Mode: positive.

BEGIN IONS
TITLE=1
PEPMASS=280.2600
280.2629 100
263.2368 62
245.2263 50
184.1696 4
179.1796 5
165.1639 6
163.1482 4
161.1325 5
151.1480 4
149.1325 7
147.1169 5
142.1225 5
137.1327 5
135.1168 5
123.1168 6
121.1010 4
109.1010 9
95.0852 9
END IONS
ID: Ion formula probably C18H34NO+. (p = 0.76). RT 9.1 min.
Fragment ions: 280.2629 = C18H34NO+ (precursor) | 263.2368 = C18H31O+ (loss of NH3) | 245.2263 = C18H29+ (loss of H2O + NH3) | 184.1696 = C11H22NO+ (loss of C7H12) | 179.1796 = C13H23+ | 165.1639 = C12H21+ | 163.1482 = C12H19+ | 151.1480 = C11H19+ | 149.1325 = C11H17+ | 147.1169 = C11H15+ | 142.1225 = C8H16NO+ | 137.1327 = C10H17+ | 135.1168 = C10H15+ | 123.1168 = C9H15+ | 121.1010 = C9H13+ | 109.1010 = C8H13+ | 95.0852 = C7H11+

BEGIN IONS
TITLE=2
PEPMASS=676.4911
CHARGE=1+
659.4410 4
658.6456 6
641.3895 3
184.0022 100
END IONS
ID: Ranked ion formulas (unconfirmed): C43H66NO5+ (score 0.20, explains 56%); C36H71NO8P+ (score 0.14, explains 56%). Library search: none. RT 14.1 min.

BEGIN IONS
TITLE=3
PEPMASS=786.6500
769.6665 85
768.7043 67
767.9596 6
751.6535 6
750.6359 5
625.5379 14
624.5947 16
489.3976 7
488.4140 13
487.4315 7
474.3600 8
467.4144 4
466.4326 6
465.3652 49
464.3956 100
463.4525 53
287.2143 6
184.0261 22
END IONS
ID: Ion formula C49H86NO6+; adduct and structure open. What was isolated is the M+2 isotope of that ion. RT 24.7 min.

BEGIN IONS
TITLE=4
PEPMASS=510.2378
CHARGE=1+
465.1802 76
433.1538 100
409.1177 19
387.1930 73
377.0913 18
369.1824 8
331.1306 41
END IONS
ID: Precursor loses C2H7N to 465.1802. Ranked ion formulas (unconfirmed): C31H32N3O4+ (score 0.40, explains 89%). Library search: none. RT 4.5 min.

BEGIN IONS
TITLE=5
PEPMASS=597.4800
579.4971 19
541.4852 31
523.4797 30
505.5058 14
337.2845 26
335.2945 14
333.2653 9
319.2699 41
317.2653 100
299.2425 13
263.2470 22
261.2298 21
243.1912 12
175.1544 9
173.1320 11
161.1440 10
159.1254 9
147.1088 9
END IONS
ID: Precursor loses C2H2O3 to 523.4797. By mass alone: 173.1320 C13H17+. No formula scored well. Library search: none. RT 26.9 min.

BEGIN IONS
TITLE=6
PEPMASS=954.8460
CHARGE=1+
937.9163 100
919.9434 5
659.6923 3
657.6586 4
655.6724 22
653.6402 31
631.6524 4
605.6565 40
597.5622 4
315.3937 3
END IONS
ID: Ion formula probably C61H112NO6+. Much of the strong signal is not assigned to this ion. RT 28.5 min.

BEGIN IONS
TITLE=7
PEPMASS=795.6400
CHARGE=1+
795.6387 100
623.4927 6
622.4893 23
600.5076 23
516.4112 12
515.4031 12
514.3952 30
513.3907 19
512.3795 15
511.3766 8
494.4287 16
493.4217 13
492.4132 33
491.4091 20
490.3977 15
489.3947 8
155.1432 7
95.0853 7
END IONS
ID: By mass alone: 155.1432 C10H19O+, 95.0853 C7H11+. No formula scored well. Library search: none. RT 25.6 min.

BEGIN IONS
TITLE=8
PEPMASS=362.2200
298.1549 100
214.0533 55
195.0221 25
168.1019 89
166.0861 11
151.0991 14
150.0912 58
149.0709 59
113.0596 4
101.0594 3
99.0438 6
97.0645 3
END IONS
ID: By mass alone: 150.0912 C9H12NO+, 99.0438 C5H7O2+. No formula scored well. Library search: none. RT 2.9 min.

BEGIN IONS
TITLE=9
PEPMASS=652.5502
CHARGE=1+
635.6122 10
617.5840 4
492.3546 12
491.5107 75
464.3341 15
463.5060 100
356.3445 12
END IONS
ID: Ion formula C39H74NO6+; adduct and structure open. A better scan would help confirm this. RT 22.7 min.

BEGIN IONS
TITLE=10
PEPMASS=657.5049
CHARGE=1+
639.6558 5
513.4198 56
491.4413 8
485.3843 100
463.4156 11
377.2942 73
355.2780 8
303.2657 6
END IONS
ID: Ion formula C39H70NaO6+; adduct and structure open. A better scan would help confirm this. RT 22.7 min.

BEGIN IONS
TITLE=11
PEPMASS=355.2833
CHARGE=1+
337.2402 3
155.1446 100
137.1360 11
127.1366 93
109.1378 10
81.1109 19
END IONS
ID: Ion formula C21H39O4+; adduct and structure open. A better scan would help confirm this. RT 23.7 min.

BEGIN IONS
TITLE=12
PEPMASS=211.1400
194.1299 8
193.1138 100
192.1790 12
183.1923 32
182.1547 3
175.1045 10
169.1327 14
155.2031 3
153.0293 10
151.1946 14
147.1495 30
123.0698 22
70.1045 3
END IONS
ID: By mass alone: 147.1495 C7H19N2O+. No formula scored well. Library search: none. RT 2.8 min.

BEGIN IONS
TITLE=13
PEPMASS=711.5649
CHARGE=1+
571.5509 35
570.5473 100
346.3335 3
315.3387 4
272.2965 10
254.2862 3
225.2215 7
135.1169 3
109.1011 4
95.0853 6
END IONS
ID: Precursor loses C2H8NO4P to 570.5473. By mass alone: 95.0853 C7H11+. Ranked ion formulas (unconfirmed): C44H75N2O5+ (score 0.11, explains 82%). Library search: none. RT 19.8 min.

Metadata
Organism or sample type: Homo sapiens
Instrument: LTQ Velos ETD
Run details: clinical group: reference population, no known metabolic disease; method: LC-MS/MS lipidomics positive mode; material: blood plasma
Data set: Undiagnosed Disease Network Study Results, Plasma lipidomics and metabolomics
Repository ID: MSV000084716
